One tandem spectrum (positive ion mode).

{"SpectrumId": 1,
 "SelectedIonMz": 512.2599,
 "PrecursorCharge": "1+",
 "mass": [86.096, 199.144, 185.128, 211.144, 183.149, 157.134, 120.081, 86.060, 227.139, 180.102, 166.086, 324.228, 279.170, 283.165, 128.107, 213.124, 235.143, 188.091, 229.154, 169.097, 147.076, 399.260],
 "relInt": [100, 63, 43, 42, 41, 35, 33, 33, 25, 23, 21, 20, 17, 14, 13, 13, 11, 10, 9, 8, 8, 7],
 "assignment": ["C5H12N+", "C10H19N2O2+", "C9H17N2O2+", "C11H19N2O2+", "C10H19N2O+", "C8H17N2O+", "C8H10N+", "C4H8NO+", "C11H19N2O3+", "C10H14NO2+", "C9H12NO2+", "C17H30N3O3+", "C15H23N2O3+", "C14H23N2O4+", "C7H14NO+", "C10H17N2O3+", "C13H19N2O2+", "C8H14NO4+", "C11H21N2O3+", "C8H13N2O2+", "C5H11N2O3+", ""]}
Assignment: Ion C24H38N3O9+, likely [M+H]+ of C24H37N3O9; structure open. This scan alone may not settle the call. It comes off at 2.7 min.

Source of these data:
Species: Zea mays, Bacillus subtilis
Mass spectrometer: Q-Exactive
Preparation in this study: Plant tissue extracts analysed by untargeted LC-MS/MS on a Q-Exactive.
Sample: time: time point T1; material: seed
Data set: Corn Time Laps II
